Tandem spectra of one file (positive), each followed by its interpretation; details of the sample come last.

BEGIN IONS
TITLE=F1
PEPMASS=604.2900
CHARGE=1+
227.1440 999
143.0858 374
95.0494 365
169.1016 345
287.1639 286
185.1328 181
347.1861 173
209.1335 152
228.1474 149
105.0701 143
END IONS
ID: Small ions: 169.1016 C13H13+, 143.0858 C11H11+, 105.0701 C8H9+. Ranked ion formulas (unconfirmed): C35H42NO8+ (score 0.14, explains 96%). RT = 202 s

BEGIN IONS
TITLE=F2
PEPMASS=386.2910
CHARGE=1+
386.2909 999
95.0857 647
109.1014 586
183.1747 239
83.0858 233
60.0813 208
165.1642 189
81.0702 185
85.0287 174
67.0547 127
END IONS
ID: Ion C21H40NO5+, likely [M+H]+ of C21H39NO5; structure open. Confidence 0.84. RT = 203 s.
Annotated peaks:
m/z 60.0813 C3H10N+
m/z 67.0547 C5H7+
m/z 81.0702 C6H9+
m/z 83.0858 C6H11+
m/z 85.0287 C4H5O2+
m/z 95.0857 C7H11+
m/z 109.1014 C8H13+
m/z 165.1642 C12H21+
m/z 183.1747 C12H23O+
m/z 386.2909 C21H40NO5+ precursor

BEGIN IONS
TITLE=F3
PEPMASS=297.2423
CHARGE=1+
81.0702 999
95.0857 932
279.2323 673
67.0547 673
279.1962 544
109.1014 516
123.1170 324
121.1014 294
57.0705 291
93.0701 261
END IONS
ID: Tentatively the lipid FA 18:1;O2 (C18H34O4, [M+H-H2O]+). Confidence 0.53. RT = 203 s.
Annotated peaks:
m/z 57.0705 C4H9+
m/z 67.0547 C5H7+
m/z 81.0702 C6H9+
m/z 93.0701 C7H9+
m/z 95.0857 C7H11+
m/z 109.1014 C8H13+ (loss of C10H20O3)
m/z 121.1014 C9H13+ (loss of C9H20O3)
m/z 123.1170 C9H15+ (loss of C9H18O3)
m/z 279.2323 C18H31O2+ (loss of H2O)

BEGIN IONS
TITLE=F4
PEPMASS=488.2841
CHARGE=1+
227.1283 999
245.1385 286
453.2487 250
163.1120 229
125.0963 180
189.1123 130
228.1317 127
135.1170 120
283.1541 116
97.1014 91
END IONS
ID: Ion formula probably C24H42NO9+. Another ion of the same compound would help confirm this. Confidence 0.62. RT = 203 s.
Annotated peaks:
m/z 97.1014 C7H13+
m/z 125.0963 C8H13O+
m/z 135.1170 C10H15+
m/z 163.1120 C11H15O+
m/z 189.1123 C9H17O4+
m/z 227.1283 C12H19O4+
m/z 245.1385 C12H21O5+
m/z 283.1541 C15H23O5+
m/z 453.2487 C24H37O8+ (loss of H2O + NH3)

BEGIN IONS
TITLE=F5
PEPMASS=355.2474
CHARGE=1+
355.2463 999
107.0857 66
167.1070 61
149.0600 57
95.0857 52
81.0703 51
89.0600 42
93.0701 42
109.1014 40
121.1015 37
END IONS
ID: Ion formula probably C20H35O5+. A better scan would help confirm this. Confidence 0.69. RT = 203 s.
Annotated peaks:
m/z 81.0703 C6H9+
m/z 93.0701 C7H9+
m/z 95.0857 C7H11+
m/z 107.0857 C8H11+
m/z 109.1014 C8H13+
m/z 121.1015 C9H13+
m/z 149.0600 C9H9O2+
m/z 167.1070 C10H15O2+ (loss of C10H20O3)
m/z 355.2463 C20H35O5+ precursor

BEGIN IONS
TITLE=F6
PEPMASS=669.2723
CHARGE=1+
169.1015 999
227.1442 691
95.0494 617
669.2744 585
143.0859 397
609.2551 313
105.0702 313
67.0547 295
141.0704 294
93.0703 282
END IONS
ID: Ion C30H46NaO15+, likely [M+Na]+ of C30H46O15; structure open. Another ion of the same compound would help confirm this. Confidence 0.84. RT = 204 s.
Annotated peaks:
m/z 67.0547 C5H7+
m/z 93.0703 C7H9+
m/z 95.0494 C6H7O+
m/z 105.0702 C8H9+
m/z 141.0704 C11H9+
m/z 143.0859 C11H11+
m/z 169.1015 C13H13+
m/z 227.1442 C16H19O+
m/z 669.2744 C30H46NaO15+ precursor

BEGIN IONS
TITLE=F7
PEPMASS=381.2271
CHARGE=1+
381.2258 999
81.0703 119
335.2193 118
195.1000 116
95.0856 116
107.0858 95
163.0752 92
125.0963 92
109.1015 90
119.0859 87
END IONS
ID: Ion formula probably C21H33O6+. A better scan would help confirm this. Confidence 0.89. RT = 204 s.
Annotated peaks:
m/z 81.0703 C6H9+
m/z 95.0856 C7H11+
m/z 107.0858 C8H11+
m/z 109.1015 C8H13+
m/z 119.0859 C9H11+
m/z 125.0963 C8H13O+
m/z 163.0752 C10H11O2+
m/z 381.2258 C21H33O6+ precursor

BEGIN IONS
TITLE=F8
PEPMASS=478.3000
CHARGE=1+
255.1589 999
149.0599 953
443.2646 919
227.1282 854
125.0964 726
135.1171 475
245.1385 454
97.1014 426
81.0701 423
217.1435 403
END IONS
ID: Ion formula probably C23H44NO9+. RT = 204 s.
Annotated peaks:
m/z 81.0701 C6H9+
m/z 97.1014 C7H13+
m/z 125.0964 C8H13O+
m/z 135.1171 C10H15+
m/z 149.0599 C9H9O2+
m/z 217.1435 C11H21O4+
m/z 227.1282 C12H19O4+
m/z 245.1385 C12H21O5+
m/z 255.1589 C14H23O4+
m/z 443.2646 C23H39O8+ (loss of H2O + NH3)

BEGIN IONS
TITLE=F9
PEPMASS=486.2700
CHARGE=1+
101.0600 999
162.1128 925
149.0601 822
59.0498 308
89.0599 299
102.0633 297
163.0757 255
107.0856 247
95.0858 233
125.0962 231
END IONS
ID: Small ions: 107.0856 C8H11+, 95.0858 C7H11+, 89.0599 C4H9O2+, 59.0498 C3H7O+. Ranked ion formulas (unconfirmed): C24H40NO9+ (score 0.40, explains 95%). RT = 205 s

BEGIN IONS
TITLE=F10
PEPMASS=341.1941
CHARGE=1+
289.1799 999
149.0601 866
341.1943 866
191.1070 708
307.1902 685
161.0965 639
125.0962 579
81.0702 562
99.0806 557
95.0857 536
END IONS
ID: Ion formula probably C18H29O6+. A better scan would help confirm this. Confidence 0.85. RT = 205 s.
Annotated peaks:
m/z 81.0702 C6H9+
m/z 95.0857 C7H11+
m/z 99.0806 C6H11O+
m/z 125.0962 C8H13O+
m/z 149.0601 C9H9O2+ (loss of C9H20O4)
m/z 161.0965 C11H13O+ (loss of C7H16O5)
m/z 191.1070 C12H15O2+ (loss of C6H14O4)
m/z 341.1943 C18H29O6+ precursor

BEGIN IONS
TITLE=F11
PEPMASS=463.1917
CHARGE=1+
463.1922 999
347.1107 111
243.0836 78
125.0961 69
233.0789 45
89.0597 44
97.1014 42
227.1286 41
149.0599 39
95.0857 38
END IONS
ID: Ion formula probably C22H32NaO9+. A better scan would help confirm this. Confidence 0.83. RT = 205 s.
Annotated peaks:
m/z 89.0597 C4H9O2+
m/z 95.0857 C7H11+
m/z 97.1014 C7H13+
m/z 125.0961 C8H13O+
m/z 149.0599 C9H9O2+
m/z 227.1286 C12H19O4+
m/z 233.0789 C11H14NaO4+
m/z 243.0836 C9H16NaO6+
m/z 347.1107 C16H20NaO7+ (loss of C6H12O2)
m/z 463.1922 C22H32NaO9+ precursor

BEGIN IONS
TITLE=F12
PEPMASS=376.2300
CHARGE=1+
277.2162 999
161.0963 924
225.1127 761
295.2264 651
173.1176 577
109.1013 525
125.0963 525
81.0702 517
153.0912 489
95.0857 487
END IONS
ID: Ion C18H34NO7+, likely [M+NH4]+ of C18H30O7; structure open. Confidence 0.74. RT = 206 s.
Annotated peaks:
m/z 81.0702 C6H9+
m/z 95.0857 C7H11+
m/z 109.1013 C8H13+
m/z 125.0963 C8H13O+
m/z 153.0912 C9H13O2+
m/z 161.0963 C11H13O+
m/z 173.1176 C9H17O3+

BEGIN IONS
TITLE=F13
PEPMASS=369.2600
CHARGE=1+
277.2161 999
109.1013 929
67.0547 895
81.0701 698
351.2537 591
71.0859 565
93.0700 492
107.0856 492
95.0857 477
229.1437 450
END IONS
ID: Small ions: 109.1013 C8H13+, 107.0856 C8H11+, 95.0857 C7H11+, 93.0700 C7H9+, 81.0701 C6H9+, 71.0859 C5H11+, 67.0547 C5H7+. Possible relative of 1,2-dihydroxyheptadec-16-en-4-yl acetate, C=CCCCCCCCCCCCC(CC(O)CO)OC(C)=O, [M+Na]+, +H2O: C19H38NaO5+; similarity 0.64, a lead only. RT = 206 s

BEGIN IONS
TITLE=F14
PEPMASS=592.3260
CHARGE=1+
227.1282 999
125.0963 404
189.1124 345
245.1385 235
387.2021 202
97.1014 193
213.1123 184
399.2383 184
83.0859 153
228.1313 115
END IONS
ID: Small ions: 97.1014 C7H13+, 83.0859 C6H11+. Ranked ion formulas (unconfirmed): C28H51NO10P+ (score 0.20, explains 96%); C35H46NO7+ (score 0.13, explains 96%). RT = 206 s

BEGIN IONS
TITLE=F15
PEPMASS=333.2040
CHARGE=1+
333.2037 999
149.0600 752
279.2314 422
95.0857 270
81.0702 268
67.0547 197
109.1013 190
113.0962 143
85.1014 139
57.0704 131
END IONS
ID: Ion formula probably C18H30NaO4+. Confidence 0.56. RT = 207 s.
Annotated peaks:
m/z 57.0704 C4H9+
m/z 67.0547 C5H7+
m/z 81.0702 C6H9+
m/z 85.1014 C6H13+
m/z 95.0857 C7H11+
m/z 109.1013 C8H13+
m/z 113.0962 C7H13O+
m/z 149.0600 C9H9O2+ (loss of C9H21NaO2)
m/z 333.2037 C18H30NaO4+ precursor

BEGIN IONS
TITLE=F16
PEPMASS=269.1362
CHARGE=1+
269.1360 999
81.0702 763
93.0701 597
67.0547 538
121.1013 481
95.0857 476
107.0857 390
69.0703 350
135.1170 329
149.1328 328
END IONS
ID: Small ions: 107.0857 C8H11+, 95.0857 C7H11+, 93.0701 C7H9+, 81.0702 C6H9+, 69.0703 C5H9+, 67.0547 C5H7+. Ranked ion formulas (unconfirmed): C18H21S+ (score 0.13, explains 79%). RT = 207 s

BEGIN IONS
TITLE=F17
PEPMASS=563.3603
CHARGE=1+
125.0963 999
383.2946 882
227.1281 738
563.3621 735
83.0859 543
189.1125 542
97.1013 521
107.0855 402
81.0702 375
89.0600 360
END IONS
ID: Neutral losses: C6H12O6 to 383.2946. Small ions: 107.0855 C8H11+, 97.1013 C7H13+, 89.0600 C4H9O2+, 83.0859 C6H11+, 81.0702 C6H9+. Ranked ion formulas (unconfirmed): C32H51O8+ (score 0.23, explains 92%). RT = 208 s

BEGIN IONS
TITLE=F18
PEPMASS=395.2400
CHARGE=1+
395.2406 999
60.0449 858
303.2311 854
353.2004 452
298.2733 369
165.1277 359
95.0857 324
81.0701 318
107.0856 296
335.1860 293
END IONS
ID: Ion formula probably C22H35O6+. A better scan would help confirm this. Confidence 0.70. RT = 209 s.
Annotated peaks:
m/z 81.0701 C6H9+
m/z 95.0857 C7H11+
m/z 107.0856 C8H11+
m/z 165.1277 C11H17O+
m/z 303.2311 C20H31O2+ (loss of C2H4O4)
m/z 335.1860 C19H27O5+ (loss of C3H8O)
m/z 395.2406 C22H35O6+ precursor

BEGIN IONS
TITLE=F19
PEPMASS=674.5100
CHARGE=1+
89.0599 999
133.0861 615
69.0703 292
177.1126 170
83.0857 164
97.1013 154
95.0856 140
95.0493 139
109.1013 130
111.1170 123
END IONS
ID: [M+NH4]+ of C33H68O12; a weak lead is CCCCCCCCCCCOCCOCCOCCOCCOCCOCCOCCOCCOCCOCCOCCO or something close to it. Confidence 0.51. RT = 209 s.
Annotated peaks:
m/z 69.0703 C5H9+
m/z 83.0857 C6H11+
m/z 89.0599 C4H9O2+
m/z 95.0493 C6H7O+
m/z 95.0856 C7H11+
m/z 97.1013 C7H13+
m/z 109.1013 C8H13+
m/z 111.1170 C8H15+
m/z 133.0861 C6H13O3+
m/z 177.1126 C8H17O4+

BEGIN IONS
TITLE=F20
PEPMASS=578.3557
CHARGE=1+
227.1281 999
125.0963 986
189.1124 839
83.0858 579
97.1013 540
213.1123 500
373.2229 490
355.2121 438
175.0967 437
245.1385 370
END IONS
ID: Ion formula probably C28H52NO11+. RT = 209 s.
Annotated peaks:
m/z 83.0858 C6H11+
m/z 97.1013 C7H13+
m/z 125.0963 C8H13O+
m/z 175.0967 C8H15O4+
m/z 189.1124 C9H17O4+
m/z 213.1123 C11H17O4+
m/z 227.1281 C12H19O4+
m/z 245.1385 C12H21O5+
m/z 355.2121 C19H31O6+
m/z 373.2229 C19H33O7+

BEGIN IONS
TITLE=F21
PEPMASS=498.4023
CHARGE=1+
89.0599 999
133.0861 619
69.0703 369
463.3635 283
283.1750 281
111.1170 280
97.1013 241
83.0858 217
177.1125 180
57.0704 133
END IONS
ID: [M+NH4]+ of C25H52O8; a weak lead is CCCCCCCCCCCOCCOCCOCCOCCOCCOCCOCCO or something close to it. Confidence 0.52. RT = 209 s.
Annotated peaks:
m/z 57.0704 C4H9+
m/z 69.0703 C5H9+
m/z 83.0858 C6H11+
m/z 89.0599 C4H9O2+
m/z 97.1013 C7H13+
m/z 111.1170 C8H15+
m/z 133.0861 C6H13O3+
m/z 177.1125 C8H17O4+
m/z 283.1750 C12H27O7+
m/z 463.3635 C25H51O7+ (loss of H2O + NH3)
Ranked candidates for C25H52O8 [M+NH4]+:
CCCCCCCCCCCC(O)COCCOCCOCCOCCOCCOCCO (in silico): 0.10
CCCCCCCCCCCOCCOCCOCCOCCOCCOCCOCCO: 0.04
none of these: 0.86

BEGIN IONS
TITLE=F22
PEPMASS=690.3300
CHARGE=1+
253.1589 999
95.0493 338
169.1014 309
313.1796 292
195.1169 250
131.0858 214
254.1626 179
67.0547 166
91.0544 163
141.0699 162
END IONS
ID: Ion C32H52NO15+, likely [M+NH4]+ of C32H48O15; structure open. Confidence 0.82. RT = 209 s.
Annotated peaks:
m/z 67.0547 C5H7+
m/z 91.0544 C7H7+
m/z 95.0493 C6H7O+
m/z 131.0858 C10H11+
m/z 141.0699 C11H9+
m/z 169.1014 C13H13+
m/z 195.1169 C15H15+
m/z 253.1589 C18H21O+
m/z 313.1796 C20H25O3+

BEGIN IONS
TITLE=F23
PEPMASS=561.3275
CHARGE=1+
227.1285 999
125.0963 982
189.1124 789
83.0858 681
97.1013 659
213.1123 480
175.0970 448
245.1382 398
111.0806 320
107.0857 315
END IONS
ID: Ion formula probably C28H49O11+. RT = 209 s.
Annotated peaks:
m/z 83.0858 C6H11+
m/z 97.1013 C7H13+
m/z 107.0857 C8H11+
m/z 111.0806 C7H11O+
m/z 125.0963 C8H13O+
m/z 175.0970 C8H15O4+
m/z 189.1124 C9H17O4+
m/z 213.1123 C11H17O4+
m/z 227.1285 C12H19O4+
m/z 245.1382 C12H21O5+

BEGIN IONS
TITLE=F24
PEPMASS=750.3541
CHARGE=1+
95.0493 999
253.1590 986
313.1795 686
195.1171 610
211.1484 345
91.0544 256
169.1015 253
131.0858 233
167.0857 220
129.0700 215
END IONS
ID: Ion C34H56NO17+, likely [M+NH4]+ of C34H52O17; structure open. Confidence 0.75. RT = 210 s.
Annotated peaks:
m/z 91.0544 C7H7+
m/z 95.0493 C6H7O+
m/z 129.0700 C10H9+
m/z 131.0858 C10H11+
m/z 167.0857 C13H11+
m/z 169.1015 C13H13+
m/z 195.1171 C15H15+
m/z 211.1484 C16H19+
m/z 253.1590 C18H21O+
m/z 313.1795 C20H25O3+

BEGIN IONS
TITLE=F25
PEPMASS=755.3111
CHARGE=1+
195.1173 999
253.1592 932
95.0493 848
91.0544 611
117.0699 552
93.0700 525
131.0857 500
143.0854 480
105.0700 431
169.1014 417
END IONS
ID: Ion formula probably C34H52NaO17+. Another ion of the same compound would help confirm this. Confidence 0.73. RT = 210 s.
Annotated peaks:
m/z 91.0544 C7H7+
m/z 93.0700 C7H9+
m/z 95.0493 C6H7O+
m/z 105.0700 C8H9+
m/z 117.0699 C9H9+
m/z 131.0857 C10H11+
m/z 143.0854 C11H11+
m/z 169.1014 C13H13+
m/z 195.1173 C15H15+
m/z 253.1592 C18H21O+

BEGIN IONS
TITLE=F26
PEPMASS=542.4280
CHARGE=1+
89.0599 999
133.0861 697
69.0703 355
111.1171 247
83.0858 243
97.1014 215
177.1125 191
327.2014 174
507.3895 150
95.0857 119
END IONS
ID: Ion C27H60NO9+, likely [M+NH4]+ of C27H56O9; structure open. Class: Organooxygen compounds. Confidence 0.97. RT = 210 s.
Annotated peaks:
m/z 69.0703 C5H9+
m/z 83.0858 C6H11+
m/z 89.0599 C4H9O2+
m/z 95.0857 C7H11+
m/z 97.1014 C7H13+
m/z 111.1171 C8H15+
m/z 133.0861 C6H13O3+
m/z 177.1125 C8H17O4+
m/z 327.2014 C14H31O8+
m/z 507.3895 C27H55O8+ (loss of H2O + NH3)
Ranked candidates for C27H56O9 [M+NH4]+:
CCCCCCCCCCCC(O)COCCOCCOCCOCCOCCOCCOCCO (in silico): 0.09
CCCCCCCCCCCCOCOCCOCCOCCOCCOCCOCCOCCO: 0.05
none of these: 0.86

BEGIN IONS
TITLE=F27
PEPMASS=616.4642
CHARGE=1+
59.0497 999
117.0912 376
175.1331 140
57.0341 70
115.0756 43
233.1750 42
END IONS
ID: [M+NH4]+ of C30H62O11, probably PPG (10), CC(O)COC(C)COC(C)COC(C)COC(C)COC(C)COC(C)COC(C)COC(C)COC(C)CO. Confidence 0.81. RT = 210 s.
Annotated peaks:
m/z 57.0341 C3H5O+
m/z 59.0497 C3H7O+
m/z 115.0756 C6H11O2+
m/z 117.0912 C6H13O2+
m/z 175.1331 C9H19O3+
m/z 233.1750 C12H25O4+
Ranked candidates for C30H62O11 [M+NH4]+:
PPG (10), CC(O)COC(C)COC(C)COC(C)COC(C)COC(C)COC(C)COC(C)COC(C)COC(C)CO: 0.81
CC(O)COC(C)COC(C)COC(C)COC(C)COCC(C)OCC(C)OCC(C)OCC(C)OCC(C)O: 0.06
none of these: 0.13

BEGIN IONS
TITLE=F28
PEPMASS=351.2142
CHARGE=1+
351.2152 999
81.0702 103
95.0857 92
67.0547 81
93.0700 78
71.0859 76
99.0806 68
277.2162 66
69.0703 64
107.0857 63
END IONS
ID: Ion formula probably C18H32NaO5+. Confidence 0.72. RT = 211 s.
Annotated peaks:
m/z 67.0547 C5H7+
m/z 69.0703 C5H9+
m/z 71.0859 C5H11+
m/z 81.0702 C6H9+
m/z 93.0700 C7H9+
m/z 95.0857 C7H11+
m/z 99.0806 C6H11O+
m/z 107.0857 C8H11+
m/z 277.2162 C18H29O2+ (loss of H3NaO3)
m/z 351.2152 C18H32NaO5+ precursor

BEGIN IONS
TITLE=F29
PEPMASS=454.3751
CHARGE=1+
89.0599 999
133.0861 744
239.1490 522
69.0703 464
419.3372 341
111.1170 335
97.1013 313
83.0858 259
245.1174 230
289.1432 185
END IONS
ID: Ion C23H52NO7+, likely [M+NH4]+ of C23H48O7; structure open. Confidence 0.84. RT = 211 s.
Annotated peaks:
m/z 69.0703 C5H9+
m/z 83.0858 C6H11+
m/z 89.0599 C4H9O2+
m/z 97.1013 C7H13+
m/z 111.1170 C8H15+
m/z 133.0861 C6H13O3+
m/z 239.1490 C10H23O6+
m/z 419.3372 C23H47O6+ (loss of H2O + NH3)

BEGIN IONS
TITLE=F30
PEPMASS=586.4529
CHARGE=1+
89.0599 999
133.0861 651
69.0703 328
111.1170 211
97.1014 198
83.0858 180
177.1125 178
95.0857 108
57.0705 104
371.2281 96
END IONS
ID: [M+NH4]+ of C29H60O10; a weak lead is CCCCCCCCCCCOCCOCCOCCOCCOCCOCCOCCOCCOCCO or something close to it. Confidence 0.52. RT = 211 s.
Annotated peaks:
m/z 57.0705 C4H9+
m/z 69.0703 C5H9+
m/z 83.0858 C6H11+
m/z 89.0599 C4H9O2+
m/z 95.0857 C7H11+
m/z 97.1014 C7H13+
m/z 111.1170 C8H15+
m/z 133.0861 C6H13O3+
m/z 177.1125 C8H17O4+
m/z 371.2281 C16H35O9+
Ranked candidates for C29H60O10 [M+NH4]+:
CCCCCCCCCCCC(O)COCCOCCOCCOCCOCCOCCOCCOCCO (in silico): 0.11
CCCCCCCCCCCOCCOCCOCCOCCOCCOCCOCCOCCOCCO: 0.05
none of these: 0.84

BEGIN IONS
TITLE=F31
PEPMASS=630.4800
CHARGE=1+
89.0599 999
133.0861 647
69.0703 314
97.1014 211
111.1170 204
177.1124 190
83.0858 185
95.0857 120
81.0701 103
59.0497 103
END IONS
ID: [M+NH4]+ of C31H64O11; a weak lead is CCCCCCCCCCCOCCOCCOCCOCCOCCOCCOCCOCCOCCOCCO or something close to it. Confidence 0.52. RT = 211 s.
Annotated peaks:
m/z 59.0497 C3H7O+
m/z 69.0703 C5H9+
m/z 81.0701 C6H9+
m/z 83.0858 C6H11+
m/z 89.0599 C4H9O2+
m/z 95.0857 C7H11+
m/z 97.1014 C7H13+
m/z 111.1170 C8H15+
m/z 133.0861 C6H13O3+
m/z 177.1124 C8H17O4+
Ranked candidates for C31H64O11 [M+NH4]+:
CCCCCCCCCCCC(O)COCCOCCOCCOCCOCCOCCOCCOCCOCCO (in silico): 0.07
CCCCCCCCCCCOCCOCCOCCOCCOCCOCCOCCOCCOCCOCCO: 0.03
none of these: 0.90

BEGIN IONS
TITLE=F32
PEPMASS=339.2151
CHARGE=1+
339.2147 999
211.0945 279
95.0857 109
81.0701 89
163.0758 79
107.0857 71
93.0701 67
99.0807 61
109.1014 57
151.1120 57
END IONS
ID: Ion C19H31O5+, likely [M+H]+ of C19H30O5; structure open. A better scan would help confirm this. Confidence 0.79. RT = 211 s.
Annotated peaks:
m/z 81.0701 C6H9+
m/z 93.0701 C7H9+
m/z 95.0857 C7H11+
m/z 99.0807 C6H11O+
m/z 107.0857 C8H11+
m/z 109.1014 C8H13+
m/z 151.1120 C10H15O+ (loss of C9H16O4)
m/z 163.0758 C10H11O2+ (loss of C9H20O3)
m/z 339.2147 C19H31O5+ precursor
Ranked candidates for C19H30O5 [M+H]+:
idebenone, COC1=C(OC)C(=O)C(CCCCCCCCCCO)=C(C)C1=O: 0.22
none of these: 0.78

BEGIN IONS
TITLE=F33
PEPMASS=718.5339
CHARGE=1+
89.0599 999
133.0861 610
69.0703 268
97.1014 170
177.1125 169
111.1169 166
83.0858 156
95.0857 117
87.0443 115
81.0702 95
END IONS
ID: [M+NH4]+ of C35H72O13; a weak lead is CCCCCCCCCCCOCCOCCOCCOCCOCCOCCOCCOCCOCCOCCOCCOCCO or something close to it. Confidence 0.52. RT = 212 s.
Annotated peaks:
m/z 69.0703 C5H9+
m/z 81.0702 C6H9+
m/z 83.0858 C6H11+
m/z 87.0443 C4H7O2+
m/z 89.0599 C4H9O2+
m/z 95.0857 C7H11+
m/z 97.1014 C7H13+
m/z 111.1169 C8H15+
m/z 133.0861 C6H13O3+
m/z 177.1125 C8H17O4+
Ranked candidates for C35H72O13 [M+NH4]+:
CCCCCCCCCCCOCCOCCOCCOCCOCCOCCOCCOCCOCCOCCOCCOCCO: 0.24
none of these: 0.76

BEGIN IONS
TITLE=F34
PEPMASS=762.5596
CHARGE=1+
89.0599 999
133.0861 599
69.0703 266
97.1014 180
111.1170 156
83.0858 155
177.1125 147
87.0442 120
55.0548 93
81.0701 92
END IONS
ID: Ion formula probably C37H80NO14+. Confidence 0.67. RT = 212 s.
Annotated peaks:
m/z 55.0548 C4H7+
m/z 69.0703 C5H9+
m/z 81.0701 C6H9+
m/z 83.0858 C6H11+
m/z 87.0442 C4H7O2+
m/z 89.0599 C4H9O2+
m/z 97.1014 C7H13+
m/z 111.1170 C8H15+
m/z 133.0861 C6H13O3+
m/z 177.1125 C8H17O4+

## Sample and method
Species: Homo sapiens
Mass spectrometer: Q Exactive
Time: day 8
Extract: ethanol-water (9:1)
Method: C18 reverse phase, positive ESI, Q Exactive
Material: feces
